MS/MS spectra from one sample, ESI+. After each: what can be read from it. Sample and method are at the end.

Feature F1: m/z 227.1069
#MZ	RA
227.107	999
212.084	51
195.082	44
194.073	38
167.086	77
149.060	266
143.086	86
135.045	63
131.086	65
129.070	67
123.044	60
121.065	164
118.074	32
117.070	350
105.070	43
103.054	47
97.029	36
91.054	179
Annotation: [M+H]+ of C15H14O2; best candidate, uncertain: Pinosylvin methyl ether, COc1cc(O)cc(C=Cc2ccccc2)c1. Likely class: Stilbenes. Estimated probability 0.65. tR 4.8 min.
Peak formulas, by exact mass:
- 227.107 = C15H15O2+ (precursor)
- 212.084 = C14H12O2+•
- 195.082 = C14H11O+
- 194.073 = C14H10O+•
- 167.086 = C13H11+
- 149.060 = C9H9O2+
- 143.086 = C11H11+
- 135.045 = C8H7O2+
- 131.086 = C10H11+
- 129.070 = C10H9+
- 123.044 = C7H7O2+
- 121.065 = C8H9O+
- 117.070 = C9H9+
- 105.070 = C8H9+
- 103.054 = C8H7+
- 97.029 = C5H5O2+
- 91.054 = C7H7+
Possible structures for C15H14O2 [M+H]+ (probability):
- Pinosylvin methyl ether, COc1cc(O)cc(C=Cc2ccccc2)c1: 65%
- C=C1C(OC)=CC(=O)C1C=Cc1ccccc1: 4%
- 5-methoxy-2-[(E)-2-phenylethenyl]phenol, COc1ccc(C=Cc2ccccc2)c(O)c1: 3%
- something else: 28%

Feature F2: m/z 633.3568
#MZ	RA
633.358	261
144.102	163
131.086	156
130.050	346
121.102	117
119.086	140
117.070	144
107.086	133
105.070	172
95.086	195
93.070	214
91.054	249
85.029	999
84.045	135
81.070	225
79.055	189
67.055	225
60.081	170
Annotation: Fragments with one fitting formula: 144.102 C7H14NO2+, 131.086 C10H11+, 130.050 C5H8NO3+, 119.086 C9H11+, 117.070 C9H9+, 107.086 C8H11+, 105.070 C8H9+, 95.086 C7H11+, 93.070 C7H9+, 91.054 C7H7+, 85.029 C4H5O2+, 84.045 C4H6NO+, 81.070 C6H9+, 79.055 C6H7+, 67.055 C5H7+, 60.081 C3H10N+. tR 4.8 min.

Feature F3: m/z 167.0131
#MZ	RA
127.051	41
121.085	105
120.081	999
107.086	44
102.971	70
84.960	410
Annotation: Probably not a sample metabolite as such: calcium adduct ion, CaC5H7N2O2+. A better scan would help confirm this. Estimated probability 0.84. tR 4.8 min.

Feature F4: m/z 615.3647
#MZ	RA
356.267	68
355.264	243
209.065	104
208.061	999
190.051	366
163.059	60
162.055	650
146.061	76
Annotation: Tentative composition C34H51N2O8+. Likely class: Steroids and steroid derivatives. Estimated probability 0.65. tR 4.8 min.
Peak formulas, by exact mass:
- 355.264 = C24H35O2+
- 208.061 = C10H10NO4+
- 190.051 = C10H8NO3+
- 162.055 = C9H8NO2+
- 146.061 = C9H8NO+

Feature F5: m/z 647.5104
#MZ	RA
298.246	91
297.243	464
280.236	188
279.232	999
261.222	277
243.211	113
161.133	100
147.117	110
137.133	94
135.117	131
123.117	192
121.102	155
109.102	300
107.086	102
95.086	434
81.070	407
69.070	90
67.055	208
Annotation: Tentative composition C36H71O9+. This ion alone may not settle the call. Estimated probability 0.89. tR 4.9 min.
Peak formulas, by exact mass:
- 297.243 = C18H33O3+
- 279.232 = C18H31O2+
- 261.222 = C18H29O+
- 243.211 = C18H27+
- 161.133 = C12H17+
- 147.117 = C11H15+
- 137.133 = C10H17+
- 135.117 = C10H15+
- 123.117 = C9H15+
- 109.102 = C8H13+
- 107.086 = C8H11+
- 95.086 = C7H11+
- 81.070 = C6H9+
- 69.070 = C5H9+
- 67.055 = C5H7+

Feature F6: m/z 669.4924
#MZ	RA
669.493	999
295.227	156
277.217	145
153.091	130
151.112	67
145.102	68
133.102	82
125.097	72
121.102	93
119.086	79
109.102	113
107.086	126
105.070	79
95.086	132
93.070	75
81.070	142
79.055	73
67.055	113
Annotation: C36H70NaO9+; most likely C36H70O9 as [M+Na]+. No structure assigned. This ion alone may not settle the call. Estimated probability 0.88. tR 4.9 min.
Peak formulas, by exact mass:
- 669.493 = C36H70NaO9+ (precursor)
- 295.227 = C18H31O3+
- 277.217 = C18H29O2+
- 153.091 = C9H13O2+
- 151.112 = C10H15O+
- 145.102 = C11H13+
- 125.097 = C8H13O+
- 119.086 = C9H11+
- 109.102 = C8H13+
- 107.086 = C8H11+
- 105.070 = C8H9+
- 95.086 = C7H11+
- 93.070 = C7H9+
- 81.070 = C6H9+
- 79.055 = C6H7+
- 67.055 = C5H7+

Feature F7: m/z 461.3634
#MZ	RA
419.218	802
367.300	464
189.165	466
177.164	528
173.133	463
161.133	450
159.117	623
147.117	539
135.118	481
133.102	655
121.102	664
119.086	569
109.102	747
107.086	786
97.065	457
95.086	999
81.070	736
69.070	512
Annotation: C29H49O4+; most likely C29H48O4 as [M+H]+. No structure assigned. Estimated probability 0.75. tR 4.9 min.
Peak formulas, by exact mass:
- 367.300 = C26H39O+
- 189.165 = C14H21+
- 177.164 = C13H21+
- 173.133 = C13H17+
- 161.133 = C12H17+
- 159.117 = C12H15+
- 147.117 = C11H15+
- 135.118 = C10H15+
- 119.086 = C9H11+
- 109.102 = C8H13+
- 107.086 = C8H11+
- 97.065 = C6H9O+
- 95.086 = C7H11+
- 81.070 = C6H9+
- 69.070 = C5H9+

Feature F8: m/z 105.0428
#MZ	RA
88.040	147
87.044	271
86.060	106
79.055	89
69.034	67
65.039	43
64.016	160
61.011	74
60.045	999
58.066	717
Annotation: The ion is C4H6N2Na+. This ion alone may not settle the call. Some main peaks are unassigned, so the spectrum may be mixed. tR 5.0 min.

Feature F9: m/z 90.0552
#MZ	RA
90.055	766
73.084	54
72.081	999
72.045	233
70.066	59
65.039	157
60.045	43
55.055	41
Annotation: C3H8NO2+; most likely C3H7NO2 as [M+H]+. No structure assigned. tR 5.0 min.

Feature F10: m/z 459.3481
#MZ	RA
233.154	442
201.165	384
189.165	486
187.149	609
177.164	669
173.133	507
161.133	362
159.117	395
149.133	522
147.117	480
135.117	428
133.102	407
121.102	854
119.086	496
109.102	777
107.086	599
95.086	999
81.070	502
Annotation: Fragments with one fitting formula: 173.133 C13H17+, 161.133 C12H17+, 159.117 C12H15+, 149.133 C11H17+, 147.117 C11H15+, 135.117 C10H15+, 119.086 C9H11+, 109.102 C8H13+, 107.086 C8H11+, 95.086 C7H11+, 81.070 C6H9+. tR 5.0 min.

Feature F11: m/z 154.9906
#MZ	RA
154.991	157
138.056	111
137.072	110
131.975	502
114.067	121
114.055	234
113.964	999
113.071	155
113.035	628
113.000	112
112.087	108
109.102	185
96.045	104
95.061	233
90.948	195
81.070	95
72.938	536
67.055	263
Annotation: Probably not a sample metabolite as such: iron adduct ion, FeC4H7N2O+. Estimated probability 0.87. tR 5.0 min.

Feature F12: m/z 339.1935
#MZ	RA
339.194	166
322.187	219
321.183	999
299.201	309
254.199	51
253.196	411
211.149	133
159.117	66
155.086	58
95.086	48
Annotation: C20H28NaO3+; most likely C20H28O3 as [M+Na]+. No structure assigned. Estimated probability 0.87. tR 5.0 min.
Peak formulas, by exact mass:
- 339.194 = C20H28NaO3+ (precursor)
- 321.183 = C20H26NaO2+
- 299.201 = C20H27O2+
- 253.196 = C19H25+
- 211.149 = C16H19+
- 159.117 = C12H15+
- 155.086 = C12H11+
- 95.086 = C7H11+
Possible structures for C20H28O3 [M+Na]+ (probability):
- CC(C)(O)c1ccc2c(c1)CCC1C(C)(C(=O)O)CCCC21C: 22%
- CC(C)c1ccc2c(c1)C(O)CC1C(C)(C(=O)O)CCCC21C: 10%
- something else: 68%

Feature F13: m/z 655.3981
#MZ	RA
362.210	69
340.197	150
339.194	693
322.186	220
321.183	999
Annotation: Tentative composition C40H56NaO6+. Estimated probability 0.75. tR 5.0 min.
Peak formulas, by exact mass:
- 339.194 = C20H28NaO3+
- 321.183 = C20H26NaO2+

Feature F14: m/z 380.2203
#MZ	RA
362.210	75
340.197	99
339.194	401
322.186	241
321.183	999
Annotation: Ranked ion formulas (unconfirmed): C17H35NO6P+ (77% of fragment height). If right, neutral C17H34NO6P, [M+H]+. Under C17H35NO6P+: peaks explained: 362.210 C17H33NO5P+, 339.194 C15H32O6P+, 321.183 C15H30O5P+. tR 5.0 min.

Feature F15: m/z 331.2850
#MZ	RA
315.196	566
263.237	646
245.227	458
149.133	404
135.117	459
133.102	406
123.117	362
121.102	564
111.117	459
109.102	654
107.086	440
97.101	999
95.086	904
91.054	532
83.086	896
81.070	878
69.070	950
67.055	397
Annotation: Tentatively methyl 10,18-dihydroxyoctadecanoate, COC(=O)CCCCCCCCC(O)CCCCCCCCO or a related isomer (C19H38O4, [M+H]+). Estimated probability 0.51. tR 5.1 min.
Peak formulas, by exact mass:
- 263.237 = C18H31O+
- 245.227 = C18H29+
- 149.133 = C11H17+
- 135.117 = C10H15+
- 123.117 = C9H15+
- 111.117 = C8H15+
- 109.102 = C8H13+
- 107.086 = C8H11+
- 97.101 = C7H13+
- 95.086 = C7H11+
- 91.054 = C7H7+
- 83.086 = C6H11+
- 81.070 = C6H9+
- 69.070 = C5H9+
- 67.055 = C5H7+
Possible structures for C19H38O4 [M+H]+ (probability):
- methyl 9,18-dihydroxyoctadecanoate, COC(=O)CCCCCCCC(O)CCCCCCCCCO: 18%
- methyl 10,18-dihydroxyoctadecanoate, COC(=O)CCCCCCCCC(O)CCCCCCCCO: 16%
- methyl 9,10-dihydroxyoctadecanoate, CCCCCCCCC(O)C(O)CCCCCCCC(=O)OC: 4%
- something else: 62%

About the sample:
Species: Mus musculus
MS platform: Q-Exactive
Sample metadata: material: feces
Data set: assorted dataset
Accession: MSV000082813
